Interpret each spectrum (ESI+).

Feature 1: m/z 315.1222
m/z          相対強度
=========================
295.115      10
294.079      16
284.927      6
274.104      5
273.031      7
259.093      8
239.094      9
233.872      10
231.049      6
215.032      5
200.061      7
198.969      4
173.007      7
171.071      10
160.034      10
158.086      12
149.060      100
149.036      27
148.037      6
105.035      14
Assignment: [M+H]+ of C18H18O5; best candidate, uncertain: Diethylene glycol dibenzoate, O=C(OCCOCCOC(=O)c1ccccc1)c1ccccc1. Estimated probability 0.56. Eluted at 3.6 min.
Ranked candidates for C18H18O5 [M+H]+: Diethylene glycol dibenzoate, O=C(OCCOCCOC(=O)c1ccccc1)c1ccccc1 0.56; not listed 0.44
Annotated peaks: m/z 149.060 C9H9O2+

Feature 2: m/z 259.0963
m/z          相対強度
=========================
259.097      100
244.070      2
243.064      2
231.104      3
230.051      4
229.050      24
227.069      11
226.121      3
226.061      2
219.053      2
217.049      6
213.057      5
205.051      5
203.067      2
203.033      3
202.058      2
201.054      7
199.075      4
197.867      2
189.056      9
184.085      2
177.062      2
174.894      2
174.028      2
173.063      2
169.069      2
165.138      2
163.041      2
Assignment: Ion C15H15O4+, likely [M+H]+ of C15H14O4; structure open. This scan alone may not settle the call. Estimated probability 0.77. Eluted at 3.6 min.
Annotated peaks: m/z 259.097 C15H15O4+ precursor; m/z 243.064 C14H11O4+ loss of CH4; m/z 229.050 C13H9O4+ loss of C2H6; m/z 227.069 C14H11O3+ loss of CH4O; m/z 217.049 C12H9O4+ loss of C3H6; m/z 205.051 C11H9O4+ loss of C4H6; m/z 203.033 C11H7O4+ loss of C4H8; m/z 201.054 C12H9O3+ loss of C3H6O; m/z 199.075 C13H11O2+ loss of C2H4O2

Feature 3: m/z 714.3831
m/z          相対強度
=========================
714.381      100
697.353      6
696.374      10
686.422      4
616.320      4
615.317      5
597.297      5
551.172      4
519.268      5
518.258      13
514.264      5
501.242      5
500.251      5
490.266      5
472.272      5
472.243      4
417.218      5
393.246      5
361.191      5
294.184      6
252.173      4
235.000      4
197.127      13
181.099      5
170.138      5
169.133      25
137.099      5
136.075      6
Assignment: Ion C35H52N7O9+, likely [M+H]+ of C35H51N7O9; structure open. This scan alone may not settle the call. Estimated probability 0.92. Eluted at 3.6 min.
Ranked candidates for C35H51N7O9 [M+H]+: CC(C)C1NC(=O)C2CCCN2C(=O)C(C(C)C)NC(=O)C2CCCN2C(=O)C(C(C)O)NC(=O)CNC(=O)C(Cc2ccc(O)cc2)NC1=O (in silico) 0.19; not listed 0.81
Annotated peaks: m/z 714.381 C35H52N7O9+ precursor; m/z 697.353 C35H49N6O9+ loss of NH3; m/z 696.374 C35H50N7O8+ loss of H2O; m/z 615.317 C30H43N6O8+ loss of C5H9NO; m/z 597.297 C30H41N6O7+; m/z 500.251 C25H34N5O6+; m/z 417.218 C26H29N2O3+; m/z 169.133 C9H17N2O+; m/z 136.075 C8H10NO+

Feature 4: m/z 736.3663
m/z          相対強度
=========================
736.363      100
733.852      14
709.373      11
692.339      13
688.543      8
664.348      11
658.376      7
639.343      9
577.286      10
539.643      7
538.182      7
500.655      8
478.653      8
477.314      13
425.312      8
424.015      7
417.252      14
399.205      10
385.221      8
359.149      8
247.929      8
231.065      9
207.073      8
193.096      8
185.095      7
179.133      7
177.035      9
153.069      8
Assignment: Ion C35H51N7NaO9+, likely [M+Na]+ of C35H51N7O9; structure open. Class: Carboxylic acids and derivatives. This scan alone may not settle the call. Estimated probability 0.87. Eluted at 3.6 min.

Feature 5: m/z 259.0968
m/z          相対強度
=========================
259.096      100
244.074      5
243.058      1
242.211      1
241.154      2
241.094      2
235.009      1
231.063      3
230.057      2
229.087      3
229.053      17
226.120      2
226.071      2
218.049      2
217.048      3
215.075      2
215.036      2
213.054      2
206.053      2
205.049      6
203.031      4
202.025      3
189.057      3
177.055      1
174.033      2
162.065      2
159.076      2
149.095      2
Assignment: Ion formula C15H15O4+; adduct and structure open. Eluted at 3.6 min.

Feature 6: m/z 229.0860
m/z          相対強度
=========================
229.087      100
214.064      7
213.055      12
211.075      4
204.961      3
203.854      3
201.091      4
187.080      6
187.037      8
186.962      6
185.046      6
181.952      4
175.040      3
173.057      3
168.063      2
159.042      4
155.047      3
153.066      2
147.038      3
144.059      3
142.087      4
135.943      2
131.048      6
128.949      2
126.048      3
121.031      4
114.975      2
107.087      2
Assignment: Ion formula C14H13O3+; adduct and structure open. Eluted at 3.7 min.

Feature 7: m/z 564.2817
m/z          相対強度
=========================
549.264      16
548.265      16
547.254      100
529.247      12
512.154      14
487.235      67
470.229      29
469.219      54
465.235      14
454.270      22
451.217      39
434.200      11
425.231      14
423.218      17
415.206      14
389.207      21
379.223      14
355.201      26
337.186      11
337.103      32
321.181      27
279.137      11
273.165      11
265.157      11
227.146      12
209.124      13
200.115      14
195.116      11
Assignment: Best ion formula, uncertain: C29H42NO10+. Estimated probability 0.58. Eluted at 3.7 min.
Annotated peaks: m/z 547.254 C29H39O10+ loss of NH3; m/z 529.247 C29H37O9+ loss of H2O + NH3; m/z 487.235 C27H35O8+ loss of C2H7NO2; m/z 469.219 C27H33O7+ loss of C2H9NO3; m/z 434.200 C19H32NO10+; m/z 425.231 C26H33O5+; m/z 389.207 C26H29O3+; m/z 379.223 C25H31O3+; m/z 337.186 C15H29O8+; m/z 279.137 C19H19O2+; m/z 273.165 C21H21+; m/z 265.157 C19H21O+; m/z 195.116 C15H15+

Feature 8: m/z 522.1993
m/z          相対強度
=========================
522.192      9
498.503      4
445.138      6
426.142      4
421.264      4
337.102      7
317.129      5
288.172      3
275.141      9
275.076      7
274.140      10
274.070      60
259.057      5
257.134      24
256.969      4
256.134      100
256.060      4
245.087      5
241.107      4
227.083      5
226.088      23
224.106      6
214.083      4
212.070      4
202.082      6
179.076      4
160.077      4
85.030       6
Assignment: Ion C25H32NO11+, likely [M+H]+ of C25H31NO11; structure open. This scan alone may not settle the call. Estimated probability 0.73. Eluted at 3.7 min.
Ranked candidates for C25H31NO11 [M+H]+: COc1c(C=CC(C)(C)OC2OC(COC(=O)CC(=O)O)C(O)C(O)C2O)c(=O)n(C)c2ccccc12 (in silico) 0.10; not listed 0.90
Annotated peaks: m/z 522.192 C25H32NO11+ precursor; m/z 426.142 C19H24NO10+ loss of C6H8O; m/z 275.141 C20H19O+; m/z 275.076 C11H15O8+; m/z 274.070 C14H12NO5+; m/z 257.134 C20H17+; m/z 256.134 C16H18NO2+; m/z 245.087 C7H17O9+; m/z 226.088 C14H12NO2+; m/z 224.106 C15H14NO+; m/z 85.030 C4H5O2+

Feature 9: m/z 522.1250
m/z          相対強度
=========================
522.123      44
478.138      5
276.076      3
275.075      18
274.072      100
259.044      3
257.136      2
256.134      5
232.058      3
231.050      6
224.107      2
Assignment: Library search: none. Ranked ion formulas (unconfirmed): C23H24NO13+, score 0.61; C18H29NNaO13S+, score 0.23. Assuming C23H24NO13+: fragment formulas: 478.138 C22H24NO11+, 274.072 C14H12NO5+, 256.134 C16H18NO2+, 231.050 C9H11O7+. Eluted at 3.7 min.

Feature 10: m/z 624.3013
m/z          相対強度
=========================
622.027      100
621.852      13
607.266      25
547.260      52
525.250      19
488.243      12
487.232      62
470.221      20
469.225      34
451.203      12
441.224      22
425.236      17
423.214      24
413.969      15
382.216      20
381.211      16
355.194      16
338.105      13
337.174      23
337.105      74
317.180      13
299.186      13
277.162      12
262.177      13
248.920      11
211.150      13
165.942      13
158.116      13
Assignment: Best ion formula, uncertain: C31H46NO12+. Estimated probability 0.60. Eluted at 3.8 min.
Annotated peaks: m/z 525.250 C30H37O8+ loss of CH9NO4; m/z 488.243 C30H34NO5+; m/z 487.232 C27H35O8+; m/z 470.221 C19H36NO12+; m/z 469.225 C20H37O12+; m/z 441.224 C26H33O6+; m/z 425.236 C19H37O10+; m/z 381.211 C17H33O9+; m/z 355.194 C15H31O9+; m/z 337.105 C20H17O5+; m/z 299.186 C16H27O5+; m/z 277.162 C13H25O6+; m/z 211.150 C16H19+; m/z 158.116 C8H16NO2+

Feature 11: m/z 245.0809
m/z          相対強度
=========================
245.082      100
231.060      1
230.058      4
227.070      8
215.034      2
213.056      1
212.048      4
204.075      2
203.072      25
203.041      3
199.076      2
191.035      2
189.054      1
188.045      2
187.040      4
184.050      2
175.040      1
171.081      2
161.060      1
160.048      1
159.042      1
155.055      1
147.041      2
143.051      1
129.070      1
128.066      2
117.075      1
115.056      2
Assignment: Ion C14H13O4+, likely [M+H]+ of C14H12O4; structure open. Eluted at 3.8 min.

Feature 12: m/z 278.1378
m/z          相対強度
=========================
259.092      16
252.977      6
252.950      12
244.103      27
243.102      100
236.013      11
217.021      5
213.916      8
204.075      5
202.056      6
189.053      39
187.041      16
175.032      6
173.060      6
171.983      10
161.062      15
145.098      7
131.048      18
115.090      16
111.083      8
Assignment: [M+NH4]+ of C15H16O4; best candidate, uncertain: Auraptenol, C=C(C)C(O)Cc1c(OC)ccc2ccc(=O)oc12. Estimated probability 0.54. Eluted at 3.9 min.
Ranked candidates for C15H16O4 [M+NH4]+: Auraptenol, C=C(C)C(O)Cc1c(OC)ccc2ccc(=O)oc12 0.54; not listed 0.46
Annotated peaks: m/z 243.102 C15H15O3+ loss of H2O + NH3; m/z 189.053 C11H9O3+ loss of C4H11NO; m/z 173.060 C11H9O2+; m/z 131.048 C9H7O+

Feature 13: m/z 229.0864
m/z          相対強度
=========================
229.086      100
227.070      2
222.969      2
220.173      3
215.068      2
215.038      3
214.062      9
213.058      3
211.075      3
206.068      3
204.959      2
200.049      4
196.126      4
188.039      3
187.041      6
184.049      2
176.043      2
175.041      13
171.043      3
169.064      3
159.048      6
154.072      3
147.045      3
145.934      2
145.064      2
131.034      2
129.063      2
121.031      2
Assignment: Ion C14H13O3+, likely [M+H]+ of C14H12O3; structure open. Eluted at 3.9 min.

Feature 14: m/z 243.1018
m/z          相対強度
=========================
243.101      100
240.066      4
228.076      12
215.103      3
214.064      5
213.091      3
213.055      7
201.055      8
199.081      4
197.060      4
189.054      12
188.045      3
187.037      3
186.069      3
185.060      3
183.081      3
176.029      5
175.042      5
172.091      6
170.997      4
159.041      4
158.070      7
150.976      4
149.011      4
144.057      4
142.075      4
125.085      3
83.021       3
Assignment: Ion formula C15H15O3+; adduct and structure open. Eluted at 4.0 min.

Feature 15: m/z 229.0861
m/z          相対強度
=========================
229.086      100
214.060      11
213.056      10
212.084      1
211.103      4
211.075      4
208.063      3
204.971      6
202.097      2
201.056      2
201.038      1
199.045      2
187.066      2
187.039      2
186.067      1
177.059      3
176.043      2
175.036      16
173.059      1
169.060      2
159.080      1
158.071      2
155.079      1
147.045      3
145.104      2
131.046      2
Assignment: Ion formula C14H13O3+; adduct and structure open. Eluted at 4.0 min.

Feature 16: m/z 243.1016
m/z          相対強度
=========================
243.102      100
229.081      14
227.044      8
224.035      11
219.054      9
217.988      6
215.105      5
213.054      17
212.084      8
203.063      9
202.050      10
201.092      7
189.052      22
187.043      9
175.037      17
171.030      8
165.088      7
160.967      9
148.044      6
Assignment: Best ion formula, uncertain: C15H15O3+. Eluted at 4.0 min.

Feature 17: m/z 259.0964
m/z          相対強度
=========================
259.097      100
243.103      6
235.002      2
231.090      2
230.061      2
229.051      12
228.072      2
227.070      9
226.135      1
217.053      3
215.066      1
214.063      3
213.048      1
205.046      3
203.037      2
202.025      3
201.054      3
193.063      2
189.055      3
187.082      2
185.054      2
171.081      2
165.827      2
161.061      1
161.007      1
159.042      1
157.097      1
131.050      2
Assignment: Ion C15H15O4+, likely [M+H]+ of C15H14O4; structure open. Estimated probability 0.74. Eluted at 4.0 min.
Annotated peaks: m/z 259.097 C15H15O4+ precursor; m/z 229.051 C13H9O4+ loss of C2H6; m/z 227.070 C14H11O3+ loss of CH4O; m/z 201.054 C12H9O3+ loss of C3H6O; m/z 193.063 C14H9O+ loss of CH6O3; m/z 189.055 C11H9O3+ loss of C4H6O; m/z 171.081 C12H11O+ loss of C3H4O3; m/z 161.061 C10H9O2+ loss of C5H6O2; m/z 131.050 C9H7O+

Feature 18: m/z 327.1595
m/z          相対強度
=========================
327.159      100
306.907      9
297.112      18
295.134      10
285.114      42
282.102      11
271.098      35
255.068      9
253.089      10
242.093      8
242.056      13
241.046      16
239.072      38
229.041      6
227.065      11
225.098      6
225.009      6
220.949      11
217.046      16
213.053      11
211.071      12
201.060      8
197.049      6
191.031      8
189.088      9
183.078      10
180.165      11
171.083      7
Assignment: Best ion formula, uncertain: C20H23O4+. Eluted at 4.0 min.

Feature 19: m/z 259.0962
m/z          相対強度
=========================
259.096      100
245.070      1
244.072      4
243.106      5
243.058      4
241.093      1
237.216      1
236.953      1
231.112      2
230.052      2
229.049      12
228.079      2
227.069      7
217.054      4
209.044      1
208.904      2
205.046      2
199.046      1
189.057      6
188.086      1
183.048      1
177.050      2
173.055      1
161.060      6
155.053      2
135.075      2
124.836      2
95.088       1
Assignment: Ion C15H15O4+, likely [M+H]+ of C15H14O4; structure open. Eluted at 4.0 min.

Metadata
Source: Citrus sinensis
Instrument: maXis 4G
Preparation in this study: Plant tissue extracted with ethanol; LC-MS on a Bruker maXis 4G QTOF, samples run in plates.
Run details: hlb disease rating: 3; strain: Hamlin; health: Sick; material: Roots; genotype: rootstock: Swingle
Data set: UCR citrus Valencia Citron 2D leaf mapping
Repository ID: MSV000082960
